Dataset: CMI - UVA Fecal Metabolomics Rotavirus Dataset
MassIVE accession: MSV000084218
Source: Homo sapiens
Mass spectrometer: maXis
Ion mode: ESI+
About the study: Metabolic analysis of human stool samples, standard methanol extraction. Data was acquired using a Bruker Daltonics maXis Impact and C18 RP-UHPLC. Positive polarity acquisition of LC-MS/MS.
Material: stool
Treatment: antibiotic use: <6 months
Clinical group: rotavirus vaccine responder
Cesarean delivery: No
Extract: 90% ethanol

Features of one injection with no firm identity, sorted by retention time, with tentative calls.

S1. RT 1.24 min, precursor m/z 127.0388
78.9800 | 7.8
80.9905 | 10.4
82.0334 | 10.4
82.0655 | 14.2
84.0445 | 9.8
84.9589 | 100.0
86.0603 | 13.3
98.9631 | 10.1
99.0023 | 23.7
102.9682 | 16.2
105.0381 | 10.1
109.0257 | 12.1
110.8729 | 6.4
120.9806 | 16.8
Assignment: Likely inorganic or metal-containing ion.

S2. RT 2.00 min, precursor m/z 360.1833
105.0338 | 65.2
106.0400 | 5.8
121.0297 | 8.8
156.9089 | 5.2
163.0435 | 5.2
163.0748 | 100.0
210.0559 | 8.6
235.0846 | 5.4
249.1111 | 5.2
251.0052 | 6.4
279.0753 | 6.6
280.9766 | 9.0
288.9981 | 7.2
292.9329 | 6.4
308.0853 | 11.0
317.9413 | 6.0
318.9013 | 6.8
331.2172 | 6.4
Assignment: Composition C20H26NO5+; not identified further. A better scan would help confirm this.
Fragment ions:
  105.0338 = C7H5O+
  163.0748 = C10H11O2+

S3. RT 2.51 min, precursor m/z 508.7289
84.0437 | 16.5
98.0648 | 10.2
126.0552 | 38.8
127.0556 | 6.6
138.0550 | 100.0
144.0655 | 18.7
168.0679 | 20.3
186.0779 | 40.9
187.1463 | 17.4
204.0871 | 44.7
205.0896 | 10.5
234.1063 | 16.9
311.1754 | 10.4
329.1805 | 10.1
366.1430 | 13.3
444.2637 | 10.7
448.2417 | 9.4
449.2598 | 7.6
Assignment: By mass alone: 144.0655 C6H10NO3+, 126.0552 C6H8NO2+, 84.0437 C4H6NO+. Possible markers: 84.0437 (glutamate or glutamine fragment).

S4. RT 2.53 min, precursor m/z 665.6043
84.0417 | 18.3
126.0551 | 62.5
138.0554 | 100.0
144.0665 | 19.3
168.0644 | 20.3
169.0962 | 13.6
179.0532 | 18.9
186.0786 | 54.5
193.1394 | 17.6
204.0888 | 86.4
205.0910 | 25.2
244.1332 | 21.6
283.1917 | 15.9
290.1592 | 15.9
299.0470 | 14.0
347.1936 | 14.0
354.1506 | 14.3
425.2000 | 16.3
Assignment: By mass alone: 144.0665 C6H10NO3+, 138.0554 C7H8NO2+.

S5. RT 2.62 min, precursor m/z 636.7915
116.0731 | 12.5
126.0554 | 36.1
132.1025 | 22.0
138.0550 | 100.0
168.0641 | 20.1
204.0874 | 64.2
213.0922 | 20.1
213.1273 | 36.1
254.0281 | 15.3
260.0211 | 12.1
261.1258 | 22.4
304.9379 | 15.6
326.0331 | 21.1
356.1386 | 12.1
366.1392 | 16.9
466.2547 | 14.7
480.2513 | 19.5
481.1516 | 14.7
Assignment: By mass alone: 132.1025 C6H14NO2+, 126.0554 C6H8NO2+.

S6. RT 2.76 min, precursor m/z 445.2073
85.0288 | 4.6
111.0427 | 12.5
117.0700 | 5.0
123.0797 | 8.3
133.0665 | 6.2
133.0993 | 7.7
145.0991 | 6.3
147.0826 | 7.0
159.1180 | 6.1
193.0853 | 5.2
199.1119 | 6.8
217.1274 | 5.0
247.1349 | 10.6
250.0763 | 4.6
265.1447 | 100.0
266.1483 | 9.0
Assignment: [M+H]+ of C21H32O10; probably dihydrophaseic acid 4-O-glucoside, CC(C=CC1(O)C2(C)COC1(C)CC(OC1OC(CO)C(O)C(O)C1O)C2)=CC(=O)O or a near isomer. A better scan would help confirm this.
Fragment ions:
  85.0288 = C4H5O2+
  117.0700 = C9H9+
  123.0797 = C8H11O+
  159.1180 = C12H15+
  193.0853 = C11H13O3+
  199.1119 = C14H15O+
  265.1447 = C15H21O4+
Ranked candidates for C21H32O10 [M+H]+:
  78% dihydrophaseic acid 4-O-glucoside, CC(C=CC1(O)C2(C)COC1(C)CC(OC1OC(CO)C(O)C(O)C1O)C2)=CC(=O)O
  22% something else

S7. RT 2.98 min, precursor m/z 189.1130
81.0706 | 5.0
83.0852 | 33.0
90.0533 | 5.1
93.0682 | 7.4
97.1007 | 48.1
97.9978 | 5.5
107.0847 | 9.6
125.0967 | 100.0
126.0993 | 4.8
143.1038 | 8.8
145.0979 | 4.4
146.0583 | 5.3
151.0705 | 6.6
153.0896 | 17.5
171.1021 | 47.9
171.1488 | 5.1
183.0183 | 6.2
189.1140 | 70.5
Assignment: Precursor loses H2O to 171.1021, CH2O2 + H2O to 125.0967. Candidate ion formulas, none certain: C9H17O4+ 0.95. The first would be C9H16O4 as [M+H]+. Assuming C9H17O4+: main product ions: 171.1021 C9H15O3+, 125.0967 C8H13O+, 97.1007 C7H13+, 83.0852 C6H11+, 81.0706 C6H9+. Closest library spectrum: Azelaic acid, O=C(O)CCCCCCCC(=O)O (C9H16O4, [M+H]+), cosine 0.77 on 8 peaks; too weak to name it.

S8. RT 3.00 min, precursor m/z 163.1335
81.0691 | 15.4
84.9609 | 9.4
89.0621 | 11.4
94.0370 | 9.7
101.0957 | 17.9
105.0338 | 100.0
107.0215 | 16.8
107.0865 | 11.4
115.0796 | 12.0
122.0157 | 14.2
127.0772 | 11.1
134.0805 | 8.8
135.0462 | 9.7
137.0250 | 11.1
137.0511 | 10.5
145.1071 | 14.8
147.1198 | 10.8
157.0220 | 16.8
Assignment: Best ion formula, uncertain: C8H19O3+. Much of the strong signal is not assigned to this ion.
